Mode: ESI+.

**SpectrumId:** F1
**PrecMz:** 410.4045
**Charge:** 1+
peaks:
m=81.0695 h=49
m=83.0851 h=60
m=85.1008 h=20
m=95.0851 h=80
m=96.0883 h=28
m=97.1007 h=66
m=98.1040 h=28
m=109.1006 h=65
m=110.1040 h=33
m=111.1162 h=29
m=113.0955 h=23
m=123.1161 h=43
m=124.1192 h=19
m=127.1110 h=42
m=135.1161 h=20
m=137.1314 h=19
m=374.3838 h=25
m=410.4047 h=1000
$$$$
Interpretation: Tentative composition C27H53O2+. The selected precursor is its M+1 isotope peak. Confidence 0.53. Elutes at 599 s. Collision energy 27.

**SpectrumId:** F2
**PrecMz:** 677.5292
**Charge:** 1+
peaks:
m=184.0722 h=1000 C5H15NO4P+
m=185.0757 h=291
m=186.0765 h=131
m=677.5278 h=108
$$$$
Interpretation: C36H74N2O7P+; most likely C36H70NO7P as [M+NH4]+. No structure assigned. A better scan would help confirm this. Confidence 0.74. The spectrum may be mixed. Elutes at 592 s. Collision energy 27.

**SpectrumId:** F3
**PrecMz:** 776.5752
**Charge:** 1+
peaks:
m=86.0960 h=35
m=146.9809 h=35
m=184.0721 h=1000 C5H15NO4P+
m=593.4504 h=60 C32H66O7P+
m=776.5790 h=34 precursor
$$$$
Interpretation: Tentatively the lipid PC 34:1;O (C42H82NO9P, [M+H]+). A better scan would help confirm this. Confidence 0.67. Elutes at 601 s. Collision energy 27.

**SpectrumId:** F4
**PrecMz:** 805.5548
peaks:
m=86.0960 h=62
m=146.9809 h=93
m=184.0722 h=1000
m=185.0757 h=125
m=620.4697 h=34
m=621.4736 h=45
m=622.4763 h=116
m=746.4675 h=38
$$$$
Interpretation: Probably PC 38:7, C46H78NO8P, as [M+H]+. The selected precursor is its M+1 isotope peak. Confidence 0.88. Elutes at 598 s. Collision energy 27.

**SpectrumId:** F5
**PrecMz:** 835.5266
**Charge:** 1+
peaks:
m=81.0696 h=56 C6H9+
m=95.0851 h=83 C7H11+
m=97.1005 h=30
m=109.1006 h=62 C8H13+
m=123.1161 h=41 C9H15+
m=239.2357 h=56 C16H31O+
m=263.2347 h=41 C18H31O+
m=575.4998 h=1000 C37H67O4+
$$$$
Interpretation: Probably PI 34:2, C43H79O13P, as [M+H]+. Another ion of the same compound would help confirm this. Confidence 0.84. Elutes at 596 s. Collision energy 27.

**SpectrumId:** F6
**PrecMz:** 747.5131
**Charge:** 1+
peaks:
m=81.0696 h=71 C6H9+
m=83.0851 h=39
m=95.0851 h=93 C7H11+
m=109.1007 h=62 C8H13+
m=123.1162 h=48 C9H15+
m=184.0722 h=210
m=239.2352 h=49 C16H31O+
m=263.2352 h=48 C18H31O+
m=337.2709 h=35
m=575.4998 h=1000 C37H67O4+
$$$$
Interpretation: Tentative composition C40H76O10P+. Elutes at 608 s. Collision energy 27.

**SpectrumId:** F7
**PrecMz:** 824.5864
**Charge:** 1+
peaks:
m=184.0722 h=1000 C5H15NO4P+
m=641.5054 h=38
m=780.5488 h=65 C44H79NO8P+ (loss of C2H4O)
$$$$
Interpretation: Probably PC 38:5;O, C46H82NO9P, as [M+H]+. A better scan would help confirm this. Confidence 0.81. Elutes at 596 s. Collision energy 27.

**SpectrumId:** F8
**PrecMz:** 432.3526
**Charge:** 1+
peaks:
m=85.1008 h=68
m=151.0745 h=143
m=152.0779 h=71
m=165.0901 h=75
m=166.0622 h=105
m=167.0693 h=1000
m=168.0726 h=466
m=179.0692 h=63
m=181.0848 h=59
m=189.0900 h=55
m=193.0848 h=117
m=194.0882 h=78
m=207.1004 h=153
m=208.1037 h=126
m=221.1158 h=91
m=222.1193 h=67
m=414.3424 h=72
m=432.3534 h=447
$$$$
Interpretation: Tentative composition C28H47O3+. The selected precursor is its M+1 isotope peak. Confidence 0.90. Elutes at 589 s. Collision energy 27.

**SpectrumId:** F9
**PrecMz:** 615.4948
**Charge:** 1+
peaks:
m=81.0695 h=299 C6H9+
m=93.0695 h=157 C7H9+
m=95.0851 h=347 C7H11+
m=99.0799 h=223 C6H11O+
m=107.0851 h=121 C8H11+
m=109.1007 h=205 C8H13+
m=121.1005 h=189 C9H13+
m=133.1004 h=128 C10H13+
m=135.1161 h=280 C10H15+
m=147.1160 h=185 C11H15+
m=149.1315 h=198 C11H17+
m=179.1419 h=557 C12H19O+
m=277.2144 h=481 C18H29O2+
m=278.2175 h=128
m=279.2299 h=170 C18H31O2+
m=295.2247 h=126 C18H31O3+
m=296.2282 h=120
m=615.4952 h=1000 precursor
$$$$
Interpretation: Tentative composition C39H67O5+. Elutes at 608 s. Collision energy 27.

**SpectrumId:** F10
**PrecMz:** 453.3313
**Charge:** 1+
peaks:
m=187.0354 h=1000 C9H8NaO3+
m=453.3310 h=157 precursor
$$$$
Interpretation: C28H46NaO3+; most likely C28H46O3 as [M+Na]+. No structure assigned. Another ion of the same compound would help confirm this. Confidence 0.71. Elutes at 590 s. Collision energy 27.

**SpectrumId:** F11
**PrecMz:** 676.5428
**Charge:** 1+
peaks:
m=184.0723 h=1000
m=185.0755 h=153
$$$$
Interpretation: Probably SM 32:1;O2, C37H75N2O6P, as [M+H]+. The selected precursor is its M+1 isotope peak. Confidence 0.75. Elutes at 593 s. Collision energy 27.

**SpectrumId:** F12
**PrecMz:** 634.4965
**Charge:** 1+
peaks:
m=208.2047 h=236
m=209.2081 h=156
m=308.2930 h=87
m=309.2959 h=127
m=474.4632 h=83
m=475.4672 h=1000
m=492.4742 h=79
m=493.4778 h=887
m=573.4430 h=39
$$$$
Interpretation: Tentatively the lipid PE-Cer 32:1;O2 (C34H69N2O6P, [M+H]+). The selected precursor is its M+1 isotope peak. Confidence 0.68. Elutes at 596 s. Collision energy 27.

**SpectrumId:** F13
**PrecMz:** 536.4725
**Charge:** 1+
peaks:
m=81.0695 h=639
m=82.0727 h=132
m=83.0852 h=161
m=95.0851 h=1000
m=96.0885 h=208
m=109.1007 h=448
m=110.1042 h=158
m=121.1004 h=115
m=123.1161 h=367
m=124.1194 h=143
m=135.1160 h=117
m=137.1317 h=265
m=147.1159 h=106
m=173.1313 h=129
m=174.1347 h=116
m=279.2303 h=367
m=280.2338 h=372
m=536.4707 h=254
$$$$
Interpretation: Tentative composition C34H63O4+. The selected precursor is its M+1 isotope peak. Confidence 0.89. Elutes at 603 s. Collision energy 27.

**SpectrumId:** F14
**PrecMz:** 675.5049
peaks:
m=184.0723 h=1000 C5H15NO4P+
$$$$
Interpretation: Tentatively the lipid SM 31:2;O3 (C36H71N2O7P, [M+H]+). Confidence 0.62. The spectrum may be mixed. Elutes at 603 s. Collision energy 27.

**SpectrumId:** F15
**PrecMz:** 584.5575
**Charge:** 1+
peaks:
m=89.0594 h=5
m=133.0852 h=8
m=256.2617 h=103 C16H34NO+
m=284.2929 h=73 C18H38NO+
m=311.2925 h=7 C20H39O2+
m=312.3240 h=17 C20H42NO+
m=566.5473 h=25 C36H72NO3+ (loss of H2O)
m=584.5575 h=1000 precursor
$$$$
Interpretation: Probably Cer 36:0;O3, C36H73NO4, as [M+H]+. Confidence 0.75. Elutes at 597 s. Collision energy 27.

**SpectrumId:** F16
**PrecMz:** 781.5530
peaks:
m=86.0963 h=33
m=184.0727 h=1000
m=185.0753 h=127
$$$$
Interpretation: Probably PC 36:5, C44H78NO8P, as [M+H]+. The selected precursor is its M+1 isotope peak. Confidence 0.74. Elutes at 590 s. Collision energy 27.

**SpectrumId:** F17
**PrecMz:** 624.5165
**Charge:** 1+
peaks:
m=81.0696 h=136 C6H9+
m=95.0852 h=213 C7H11+
m=109.1006 h=139 C8H13+
m=121.1007 h=128 C9H13+
m=135.1161 h=139 C10H15+
m=179.1418 h=292 C12H19O+
m=217.1936 h=100 C16H25+
m=253.2144 h=143 C16H29O2+
m=277.2143 h=294 C18H29O2+
m=279.2302 h=126 C18H31O2+
m=311.2559 h=358 C19H35O3+
m=313.2714 h=353 C19H37O3+
m=327.2500 h=125 C19H35O4+
m=337.2715 h=1000 C21H37O3+
m=339.2878 h=155 C21H39O3+
m=351.2513 h=108 C21H35O4+
m=353.2662 h=109 C21H37O4+
m=589.4791 h=776 C37H65O5+ (loss of H2O + NH3)
$$$$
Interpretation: C37H70NO6+; most likely C37H66O6 as [M+NH4]+. No structure assigned. Class: Glycerolipids. Confidence 0.97. Elutes at 603 s. Collision energy 27.

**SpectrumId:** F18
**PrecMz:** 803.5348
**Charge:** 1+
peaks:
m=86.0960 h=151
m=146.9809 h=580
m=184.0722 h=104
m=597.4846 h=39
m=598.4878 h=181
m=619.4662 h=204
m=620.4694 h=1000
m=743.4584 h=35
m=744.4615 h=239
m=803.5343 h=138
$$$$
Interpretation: Probably PC 36:5, C44H78NO8P, as [M+Na]+. The selected precursor is its M+1 isotope peak. Confidence 0.88. Elutes at 591 s. Collision energy 27.

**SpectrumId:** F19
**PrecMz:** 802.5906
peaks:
m=86.0960 h=156 C5H12N+
m=146.9809 h=510
m=184.0722 h=662 C5H15NO4P+
m=597.4842 h=193 C32H70O7P+
m=619.4659 h=1000 C34H68O7P+
m=743.4579 h=223
$$$$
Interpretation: Probably PC 36:2;O, C44H84NO9P, as [M+H]+. A better scan would help confirm this. Confidence 0.86. The spectrum may be mixed. Elutes at 608 s. Collision energy 27.

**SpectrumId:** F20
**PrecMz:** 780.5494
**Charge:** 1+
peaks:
m=86.0960 h=30
m=184.0722 h=1000 C5H15NO4P+
$$$$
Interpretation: Probably PC 36:5, C44H78NO8P, as [M+H]+. Another ion of the same compound would help confirm this. Confidence 0.86. Elutes at 600 s. Collision energy 27.

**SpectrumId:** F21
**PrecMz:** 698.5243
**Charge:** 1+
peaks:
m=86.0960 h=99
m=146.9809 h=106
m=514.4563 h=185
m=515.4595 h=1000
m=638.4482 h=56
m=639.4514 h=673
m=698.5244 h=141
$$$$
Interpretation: Probably SM 32:1;O2, C37H75N2O6P, as [M+Na]+. The selected precursor is its M+1 isotope peak. Confidence 0.89. Elutes at 597 s. Collision energy 27.

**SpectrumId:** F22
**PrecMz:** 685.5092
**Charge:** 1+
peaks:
m=133.1004 h=9 C10H13+
m=148.8450 h=7
m=148.8541 h=5
m=151.0466 h=11 C5H8N2NaO2+
m=152.0310 h=7 C5H7NNaO3+
m=169.0576 h=14 C5H10N2NaO3+
m=184.0723 h=11 C10H11NNaO+
m=347.2175 h=6
m=403.2532 h=8
m=405.2696 h=9
m=412.2428 h=10 C23H35NNaO4+
m=429.2697 h=131 C23H38N2NaO4+
m=502.4565 h=10
m=538.4559 h=28
m=557.4501 h=8
m=626.4462 h=7
m=668.4824 h=51 C39H67NNaO6+ (loss of NH3)
m=685.5084 h=1000 precursor
$$$$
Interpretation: C39H70N2NaO6+; most likely C39H70N2O6 as [M+Na]+. No structure assigned. Class: Carboxylic acids and derivatives. Confidence 0.82. Elutes at 589 s. Collision energy 27.
Ranked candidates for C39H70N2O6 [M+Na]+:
CCCCCC=CCC=CC(CCCCCCC(=O)NC(CCC(N)=O)C(=O)O)OC(=O)CCCCCCCCCCCCCCC (in silico) 11%
other 89%

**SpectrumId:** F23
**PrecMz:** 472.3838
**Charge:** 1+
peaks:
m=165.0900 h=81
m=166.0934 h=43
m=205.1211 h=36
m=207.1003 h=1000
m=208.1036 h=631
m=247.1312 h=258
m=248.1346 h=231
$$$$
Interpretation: Ion formula C31H51O3+; adduct and structure open. The selected precursor is its M+1 isotope peak. Confidence 0.93. Elutes at 605 s. Collision energy 27.

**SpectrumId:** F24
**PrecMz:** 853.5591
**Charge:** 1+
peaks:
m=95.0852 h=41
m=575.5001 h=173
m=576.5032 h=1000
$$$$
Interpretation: Ion formula C43H83NO13P+; adduct and structure open. The selected precursor is its M+1 isotope peak. Confidence 0.97. Elutes at 603 s. Collision energy 27.

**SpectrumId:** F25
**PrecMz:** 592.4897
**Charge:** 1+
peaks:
m=81.0695 h=140 C6H9+
m=93.0695 h=104 C7H9+
m=95.0851 h=186 C7H11+
m=97.1008 h=260 C7H13+
m=99.0800 h=184 C6H11O+
m=107.0850 h=132 C8H11+
m=125.0954 h=533 C8H13O+
m=133.1005 h=151 C10H13+
m=135.1161 h=135 C10H15+
m=149.1317 h=112 C11H17+
m=151.1109 h=205 C10H15O+
m=161.1316 h=307 C12H17+
m=171.1006 h=318 C9H15O3+
m=179.1420 h=183 C12H19O+
m=189.1110 h=588 C9H17O4+
m=259.2040 h=128 C18H27O+
m=277.2144 h=1000 C18H29O2+
m=295.2249 h=235 C18H31O3+
$$$$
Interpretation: Tentative composition C36H66NO5+. Confidence 0.69. Elutes at 595 s. Collision energy 27.

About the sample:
Sample origin: Helicoverpa armigera
Mass spectrometer: Thermo Fusion Tribrid Orbitrap
Run details: material: whole larvae; method: positive mode; medium: artificial diet; time: mid response (12-24 h); treatment: artificial diet with rCanPI-7 protease inhibitor; sample source: Mid
Title: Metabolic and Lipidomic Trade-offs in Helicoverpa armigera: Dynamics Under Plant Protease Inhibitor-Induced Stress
